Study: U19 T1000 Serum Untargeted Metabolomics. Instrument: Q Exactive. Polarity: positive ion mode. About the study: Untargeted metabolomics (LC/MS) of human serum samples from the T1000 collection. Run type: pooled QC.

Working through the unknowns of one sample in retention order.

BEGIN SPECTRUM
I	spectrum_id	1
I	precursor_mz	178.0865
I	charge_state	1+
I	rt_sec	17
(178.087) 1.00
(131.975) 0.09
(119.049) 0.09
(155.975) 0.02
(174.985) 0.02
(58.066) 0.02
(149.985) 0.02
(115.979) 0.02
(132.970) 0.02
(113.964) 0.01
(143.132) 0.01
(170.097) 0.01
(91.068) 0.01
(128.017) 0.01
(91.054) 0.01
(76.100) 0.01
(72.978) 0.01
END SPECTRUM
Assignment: Composition C10H12NO2+; not identified further.

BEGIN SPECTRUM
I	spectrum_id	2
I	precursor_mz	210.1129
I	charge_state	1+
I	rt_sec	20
(164.107) 1.00 "C10H14NO+ (loss of CH2O2)"
(210.113) 0.90 "C11H16NO3+ (precursor)"
(165.111) 0.14
(192.102) 0.07 "C11H14NO2+ (loss of H2O)"
(151.039) 0.05 "C8H7O3+ (loss of C3H9N)"
END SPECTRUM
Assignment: Ion C11H16NO3+, likely [M+H]+ of C11H15NO3; structure open. Confidence 0.89.

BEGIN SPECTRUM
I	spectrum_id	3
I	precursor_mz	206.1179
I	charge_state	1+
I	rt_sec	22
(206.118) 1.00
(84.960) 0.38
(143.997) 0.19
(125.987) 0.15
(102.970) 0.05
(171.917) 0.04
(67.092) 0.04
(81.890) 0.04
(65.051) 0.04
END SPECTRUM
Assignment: Composition C12H16NO2+; not identified further. Another ion of the same compound would help confirm this.

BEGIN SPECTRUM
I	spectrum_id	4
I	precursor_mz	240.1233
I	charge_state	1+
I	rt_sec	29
(240.123) 1.00 "C12H18NO4+ (precursor)"
(101.060) 0.60 "C5H9O2+ (loss of C7H9NO2)"
(59.050) 0.23 "C3H7O+ (loss of C9H11NO3)"
(84.960) 0.12
(181.050) 0.11 "C9H9O4+ (loss of C3H9N)"
(60.081) 0.10 "C3H10N+ (loss of C9H8O4)"
(135.044) 0.09 "C8H7O2+ (loss of C4H11NO2)"
(137.060) 0.08 "C8H9O2+ (loss of C4H9NO2)"
(219.975) 0.07
(89.060) 0.06 "C4H9O2+ (loss of C8H9NO2)"
(188.956) 0.06
(193.895) 0.06
(58.085) 0.05
(65.054) 0.05
(117.835) 0.05
(64.947) 0.05
END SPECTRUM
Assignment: Tentative composition C12H18NO4+. Confidence 0.86.

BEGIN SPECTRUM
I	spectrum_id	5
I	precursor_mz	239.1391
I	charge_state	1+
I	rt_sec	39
(194.082) 1.00 "C10H12NO3+ (loss of C2H7N)"
(60.081) 0.17 "C3H10N+ (loss of C9H9NO3)"
(84.960) 0.17
(195.085) 0.13
(181.050) 0.12
(222.073) 0.10
(90.977) 0.08
(234.962) 0.07
(58.066) 0.06 "C3H8N+ (loss of C9H11NO3)"
(156.130) 0.06
(229.967) 0.06
(65.003) 0.06 "C4HO+ (loss of C8H18N2O2)"
(199.119) 0.06
(121.041) 0.05 "C6H5N2O+ (loss of C6H14O2)"
(88.941) 0.05
(70.898) 0.05
(86.058) 0.05
END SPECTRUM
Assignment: Tentative composition C12H19N2O3+. This scan alone may not settle the call. Confidence 0.88.

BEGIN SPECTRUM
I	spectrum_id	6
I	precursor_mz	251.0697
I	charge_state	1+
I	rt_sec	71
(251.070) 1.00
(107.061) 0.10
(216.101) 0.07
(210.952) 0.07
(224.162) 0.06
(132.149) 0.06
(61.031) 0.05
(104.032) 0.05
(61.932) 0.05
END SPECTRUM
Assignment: Tentative composition C11H12ClN4O+. This scan alone may not settle the call.

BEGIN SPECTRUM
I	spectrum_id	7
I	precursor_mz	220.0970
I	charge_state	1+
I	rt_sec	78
(220.097) 1.00 "C12H14NO3+ (precursor)"
(90.977) 0.20
(192.102) 0.14 "C11H14NO2+ (loss of CO)"
(119.049) 0.07 "C8H7O+ (loss of C4H7NO2)"
(178.123) 0.07
(58.066) 0.07 "C3H8N+ (loss of C9H6O3)"
(202.087) 0.04 "C12H12NO2+ (loss of H2O)"
(148.076) 0.04 "C9H10NO+ (loss of C3H4O2)"
(174.092) 0.04 "C11H12NO+ (loss of CH2O2)"
(178.087) 0.03 "C10H12NO2+ (loss of C2H2O)"
(193.106) 0.02
(176.071) 0.02 "C10H10NO2+ (loss of C2H4O)"
(163.039) 0.01 "C9H7O3+ (loss of C3H7N)"
(192.066) 0.01 "C10H10NO3+ (loss of C2H4)"
(135.044) 0.01 "C8H7O2+ (loss of C4H7NO)"
(91.054) 0.01 "C7H7+ (loss of C5H7NO3)"
(186.091) 0.01
END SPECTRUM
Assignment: Composition C12H14NO3+; not identified further. Confidence 0.98.

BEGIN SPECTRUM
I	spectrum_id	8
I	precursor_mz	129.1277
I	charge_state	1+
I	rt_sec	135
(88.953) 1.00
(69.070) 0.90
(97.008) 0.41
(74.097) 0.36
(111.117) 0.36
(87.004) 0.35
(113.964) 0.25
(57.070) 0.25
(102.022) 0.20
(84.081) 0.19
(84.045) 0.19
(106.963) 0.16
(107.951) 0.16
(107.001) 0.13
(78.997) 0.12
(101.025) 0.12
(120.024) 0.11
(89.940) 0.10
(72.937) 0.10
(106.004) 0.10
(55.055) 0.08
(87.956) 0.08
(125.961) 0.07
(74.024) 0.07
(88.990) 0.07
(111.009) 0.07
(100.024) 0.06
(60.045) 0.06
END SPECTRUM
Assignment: Precursor loses H2O to 111.117. Low-mass fragments fit 111.117 C8H15+, 84.081 C5H10N+, 74.097 C4H12N+, 69.070 C5H9+, 57.070 C4H9+, 55.055 C4H7+. No formula scored well. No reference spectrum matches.

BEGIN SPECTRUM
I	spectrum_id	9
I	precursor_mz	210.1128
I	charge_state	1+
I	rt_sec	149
(210.113) 1.00 "C11H16NO3+ (precursor)"
(192.102) 0.48 "C11H14NO2+ (loss of H2O)"
(178.087) 0.36 "C10H12NO2+ (loss of CH4O)"
(80.948) 0.26
(101.060) 0.16 "C5H9O2+ (loss of C6H7NO)"
(168.077) 0.16
(146.030) 0.10
(151.040) 0.09 "C8H7O3+ (loss of C3H9N)"
(88.953) 0.08
(193.105) 0.07
(138.028) 0.06
(150.092) 0.06 "C9H12NO+ (loss of C2H4O2)"
(139.123) 0.06
(182.135) 0.05
(180.065) 0.04 "C9H10NO3+ (loss of C2H6)"
(60.081) 0.04 "C3H10N+ (loss of C8H6O3)"
(152.071) 0.04 "C8H10NO2+ (loss of C3H6O)"
(92.892) 0.04
END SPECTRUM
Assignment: Ion C11H16NO3+, likely [M+H]+ of C11H15NO3; structure open. Confidence 0.76.

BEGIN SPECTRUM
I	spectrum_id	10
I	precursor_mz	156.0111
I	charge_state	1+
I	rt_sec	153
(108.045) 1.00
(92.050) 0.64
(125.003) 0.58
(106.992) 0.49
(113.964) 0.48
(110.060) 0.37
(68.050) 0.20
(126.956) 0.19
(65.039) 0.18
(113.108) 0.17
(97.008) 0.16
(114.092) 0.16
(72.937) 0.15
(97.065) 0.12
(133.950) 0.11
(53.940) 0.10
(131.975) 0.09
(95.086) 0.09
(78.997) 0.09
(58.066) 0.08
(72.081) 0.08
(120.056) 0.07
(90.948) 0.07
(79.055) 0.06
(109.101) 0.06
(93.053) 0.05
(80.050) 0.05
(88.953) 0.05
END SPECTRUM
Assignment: Tentative composition C6H6NO2S+.

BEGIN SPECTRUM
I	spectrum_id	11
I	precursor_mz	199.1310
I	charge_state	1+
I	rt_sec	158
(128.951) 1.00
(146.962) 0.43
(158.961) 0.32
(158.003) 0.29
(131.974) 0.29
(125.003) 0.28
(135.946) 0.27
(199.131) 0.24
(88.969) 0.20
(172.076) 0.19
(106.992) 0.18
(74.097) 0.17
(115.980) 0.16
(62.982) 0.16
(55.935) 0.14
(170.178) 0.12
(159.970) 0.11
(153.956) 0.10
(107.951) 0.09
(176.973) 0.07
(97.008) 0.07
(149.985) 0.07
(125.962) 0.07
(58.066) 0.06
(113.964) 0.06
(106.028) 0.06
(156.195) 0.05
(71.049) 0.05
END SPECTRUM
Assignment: Low-mass fragments fit 74.097 C4H12N+. No formula scored well. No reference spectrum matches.

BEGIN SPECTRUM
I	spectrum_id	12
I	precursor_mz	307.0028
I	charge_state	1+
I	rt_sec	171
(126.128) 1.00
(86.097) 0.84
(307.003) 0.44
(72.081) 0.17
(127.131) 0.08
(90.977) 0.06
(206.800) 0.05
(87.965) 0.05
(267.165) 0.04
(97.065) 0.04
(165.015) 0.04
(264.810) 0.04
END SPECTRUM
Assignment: Composition C10H9ClN4NaO2S+; not identified further. Another ion of the same compound would help confirm this. Some main peaks are unassigned, so the spectrum may be mixed.

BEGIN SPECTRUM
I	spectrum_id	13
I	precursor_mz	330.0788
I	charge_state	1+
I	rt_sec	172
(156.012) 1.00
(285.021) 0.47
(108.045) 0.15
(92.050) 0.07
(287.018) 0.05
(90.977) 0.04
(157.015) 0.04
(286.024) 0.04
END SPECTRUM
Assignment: Precursor loses C2H7N to 285.021. Low-mass fragments fit 108.045 C6H6NO+, 92.050 C6H6N+. No formula scored well. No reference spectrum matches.

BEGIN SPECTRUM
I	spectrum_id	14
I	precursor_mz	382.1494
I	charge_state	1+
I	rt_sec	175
(292.118) 1.00 "C15H18NO5+ (loss of C3H6O3)"
(338.160) 0.77 "C17H24NO6+ (loss of CO2)"
(222.113) 0.60 "C12H16NO3+ (loss of C6H8O5)"
(176.107) 0.31 "C11H14NO+"
(382.150) 0.27 "C18H24NO8+ (precursor)"
(204.102) 0.27 "C12H14NO2+ (loss of C6H10O6)"
(293.121) 0.18
(320.149) 0.17 "C17H22NO5+ (loss of CH2O3)"
(364.140) 0.16 "C18H22NO7+ (loss of H2O)"
(339.164) 0.15
(194.082) 0.12 "C10H12NO3+ (loss of C8H12O5)"
(274.108) 0.12 "C15H16NO4+ (loss of C3H8O4)"
(228.102) 0.10 "C14H14NO2+ (loss of C4H10O6)"
(223.116) 0.07
(250.108) 0.07 "C13H16NO4+ (loss of C5H8O4)"
(219.066) 0.07 "C12H11O4+ (loss of C6H13NO4)"
(256.097) 0.07 "C15H14NO3+ (loss of C3H10O5)"
(246.113) 0.07 "C14H16NO3+ (loss of C4H8O5)"
(232.097) 0.06 "C13H14NO3+ (loss of C5H10O5)"
(218.118) 0.05 "C13H16NO2+ (loss of C5H8O6)"
(302.139) 0.05 "C17H20NO4+ (loss of CH4O4)"
END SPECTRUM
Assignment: Ion C18H24NO8+, likely [M+H]+ of C18H23NO8; structure open. Confidence 0.87.

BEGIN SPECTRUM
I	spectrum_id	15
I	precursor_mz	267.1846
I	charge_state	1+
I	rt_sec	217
(267.185) 1.00 "C18H23N2+ (precursor)"
(183.092) 0.55 "C12H11N2+ (loss of C6H12)"
(166.065) 0.26 "C12H8N+ (loss of C6H15N)"
(80.948) 0.16
(90.977) 0.07
(211.123) 0.07 "C14H15N2+ (loss of C4H8)"
(186.904) 0.06
(193.774) 0.06
(228.884) 0.05
(123.016) 0.05
(103.024) 0.04
END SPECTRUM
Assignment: Tentative composition C18H23N2+. Confidence 0.67.
